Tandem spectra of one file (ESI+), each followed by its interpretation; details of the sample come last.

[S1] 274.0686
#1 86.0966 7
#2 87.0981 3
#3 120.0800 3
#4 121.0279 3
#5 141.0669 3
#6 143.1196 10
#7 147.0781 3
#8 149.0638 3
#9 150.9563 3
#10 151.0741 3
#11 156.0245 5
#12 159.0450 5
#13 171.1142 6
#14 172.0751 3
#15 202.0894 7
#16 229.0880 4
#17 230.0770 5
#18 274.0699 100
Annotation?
Composition C12H13NNaO5+; not identified further. This ion alone may not settle the call. RT = 1.7 min

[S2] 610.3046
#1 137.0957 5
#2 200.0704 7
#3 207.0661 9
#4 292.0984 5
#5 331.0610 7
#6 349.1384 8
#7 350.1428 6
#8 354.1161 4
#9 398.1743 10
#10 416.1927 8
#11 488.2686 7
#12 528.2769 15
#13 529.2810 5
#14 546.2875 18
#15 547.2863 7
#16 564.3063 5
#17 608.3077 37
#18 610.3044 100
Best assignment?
Mass differences fit CH2O2 + H2O to 546.2875. RT = 2.5 min

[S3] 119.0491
#1 77.9999 3
#2 90.8815 2
#3 91.0538 27 "C7H7+ loss of CO"
#4 101.0253 3
#5 107.1221 2
#6 119.0491 100 "C8H7O+ precursor"
Annotation?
C8H7O+; most likely C8H6O as [M+H]+. No structure assigned. RT = 1.3 min.
Ranked candidates for C8H6O [M+H]+: Benzofuran, c1ccc2occc2c1 (0.30); none of these (0.70)

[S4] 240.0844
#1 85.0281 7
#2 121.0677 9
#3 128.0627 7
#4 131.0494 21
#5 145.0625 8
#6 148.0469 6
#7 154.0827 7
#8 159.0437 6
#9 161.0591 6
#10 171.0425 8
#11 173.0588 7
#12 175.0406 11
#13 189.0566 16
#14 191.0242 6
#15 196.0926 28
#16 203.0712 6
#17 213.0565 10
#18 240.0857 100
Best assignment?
Mass differences fit C3H2O3 to 154.0827. Fragments with one fitting formula: 85.0281 C4H5O2+. RT = 1.7 min

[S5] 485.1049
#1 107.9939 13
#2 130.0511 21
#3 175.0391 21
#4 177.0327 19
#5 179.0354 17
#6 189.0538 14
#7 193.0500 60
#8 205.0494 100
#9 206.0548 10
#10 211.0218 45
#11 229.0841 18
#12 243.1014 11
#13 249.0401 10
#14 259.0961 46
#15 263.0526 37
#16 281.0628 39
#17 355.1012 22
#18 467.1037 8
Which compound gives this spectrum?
Tentative formulas, best first: C20H25N2O8S2+ (89% of fragment height). RT = 2.0 min

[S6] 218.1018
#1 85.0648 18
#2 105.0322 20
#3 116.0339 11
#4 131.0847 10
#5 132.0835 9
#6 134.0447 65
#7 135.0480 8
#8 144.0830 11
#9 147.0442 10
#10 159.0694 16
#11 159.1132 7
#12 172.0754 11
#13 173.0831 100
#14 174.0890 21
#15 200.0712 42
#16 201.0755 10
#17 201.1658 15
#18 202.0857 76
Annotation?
Best ion formula, uncertain: C9H16NO5+. This scan alone may not settle the call. RT = 1.3 min

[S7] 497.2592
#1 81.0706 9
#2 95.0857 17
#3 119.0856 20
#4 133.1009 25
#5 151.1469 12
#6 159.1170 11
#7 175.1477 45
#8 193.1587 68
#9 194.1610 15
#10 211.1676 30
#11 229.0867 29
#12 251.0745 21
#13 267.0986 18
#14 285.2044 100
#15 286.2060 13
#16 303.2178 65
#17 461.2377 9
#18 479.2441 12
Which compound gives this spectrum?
Fragments with one fitting formula: 159.1170 C12H15+, 133.1009 C10H13+, 119.0856 C9H11+, 95.0857 C7H11+, 81.0706 C6H9+. RT = 2.7 min

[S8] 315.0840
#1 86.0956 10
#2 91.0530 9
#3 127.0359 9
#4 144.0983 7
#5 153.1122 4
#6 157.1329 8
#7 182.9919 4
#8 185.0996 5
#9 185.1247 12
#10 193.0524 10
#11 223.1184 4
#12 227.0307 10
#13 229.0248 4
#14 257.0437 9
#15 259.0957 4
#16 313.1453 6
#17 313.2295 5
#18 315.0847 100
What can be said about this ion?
Fragments with one fitting formula: 86.0956 C5H12N+. Often a marker: 86.0956 (leucine or isoleucine immonium); isomers are possible. RT = 2.0 min

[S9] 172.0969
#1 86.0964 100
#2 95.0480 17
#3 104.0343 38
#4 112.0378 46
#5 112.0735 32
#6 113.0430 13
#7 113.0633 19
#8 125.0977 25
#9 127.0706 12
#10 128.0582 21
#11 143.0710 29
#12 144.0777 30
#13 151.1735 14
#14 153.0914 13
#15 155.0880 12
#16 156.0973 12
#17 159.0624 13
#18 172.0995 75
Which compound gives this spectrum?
C8H14NO3+; most likely C8H13NO3 as [M+H]+. No structure assigned. RT = 1.7 min

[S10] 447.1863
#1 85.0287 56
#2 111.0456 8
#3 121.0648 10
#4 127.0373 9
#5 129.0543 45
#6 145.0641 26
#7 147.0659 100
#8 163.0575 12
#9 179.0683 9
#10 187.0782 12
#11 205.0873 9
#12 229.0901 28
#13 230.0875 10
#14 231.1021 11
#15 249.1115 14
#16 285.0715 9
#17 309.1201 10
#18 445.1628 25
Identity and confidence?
Fragments with one fitting formula: 121.0648 C8H9O+, 85.0287 C4H5O2+. RT = 1.7 min

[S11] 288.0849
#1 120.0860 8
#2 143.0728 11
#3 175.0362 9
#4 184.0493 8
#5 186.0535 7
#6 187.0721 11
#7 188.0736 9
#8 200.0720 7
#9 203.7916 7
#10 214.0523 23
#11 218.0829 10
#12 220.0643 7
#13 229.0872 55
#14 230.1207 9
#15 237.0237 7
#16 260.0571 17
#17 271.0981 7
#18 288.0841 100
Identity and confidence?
Composition C13H15NNaO5+; not identified further. This ion alone may not settle the call. RT = 1.9 min

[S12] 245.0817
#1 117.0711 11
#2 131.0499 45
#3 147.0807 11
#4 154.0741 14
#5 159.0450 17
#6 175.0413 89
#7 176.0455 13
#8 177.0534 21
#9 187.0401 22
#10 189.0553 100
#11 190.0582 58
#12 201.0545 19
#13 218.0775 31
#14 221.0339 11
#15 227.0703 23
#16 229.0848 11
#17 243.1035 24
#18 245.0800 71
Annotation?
Best ion formula, uncertain: C14H13O4+. RT = 2.6 min

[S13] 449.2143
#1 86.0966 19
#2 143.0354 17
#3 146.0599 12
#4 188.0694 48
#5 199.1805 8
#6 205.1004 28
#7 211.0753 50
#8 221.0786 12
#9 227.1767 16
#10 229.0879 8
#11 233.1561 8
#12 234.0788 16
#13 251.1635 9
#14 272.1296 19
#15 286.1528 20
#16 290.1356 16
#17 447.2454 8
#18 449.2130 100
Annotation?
Fragments with one fitting formula: 86.0966 C5H12N+. Often a marker: 86.0966 (leucine or isoleucine immonium); isomers are possible. RT = 1.3 min

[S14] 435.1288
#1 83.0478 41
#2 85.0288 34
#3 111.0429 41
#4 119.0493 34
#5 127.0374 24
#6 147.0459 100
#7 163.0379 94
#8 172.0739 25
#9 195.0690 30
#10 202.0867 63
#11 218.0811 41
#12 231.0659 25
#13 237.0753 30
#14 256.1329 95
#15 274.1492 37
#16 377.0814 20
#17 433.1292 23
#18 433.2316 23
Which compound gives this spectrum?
Best ion formula, uncertain: C21H23O10+. This scan alone may not settle the call. Much of the strong signal is not assigned to this ion. RT = 1.4 min

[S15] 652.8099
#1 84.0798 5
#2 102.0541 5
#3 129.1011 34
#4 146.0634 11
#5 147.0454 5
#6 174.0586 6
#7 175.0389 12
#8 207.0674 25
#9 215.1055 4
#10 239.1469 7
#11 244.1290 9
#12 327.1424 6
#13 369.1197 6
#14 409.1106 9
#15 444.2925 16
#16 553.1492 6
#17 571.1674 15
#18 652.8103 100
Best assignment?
Fragments with one fitting formula: 102.0541 C4H8NO2+. RT = 2.0 min

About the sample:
Source: Citrus sinensis
Mass spectrometer: maXis 4G
Study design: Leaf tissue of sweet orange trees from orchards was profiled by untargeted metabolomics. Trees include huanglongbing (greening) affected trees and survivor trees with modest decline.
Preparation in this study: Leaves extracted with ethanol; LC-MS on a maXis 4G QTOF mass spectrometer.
Material: leaf
Extract: ethanol
Method: maXis 4G LC-MS
Project: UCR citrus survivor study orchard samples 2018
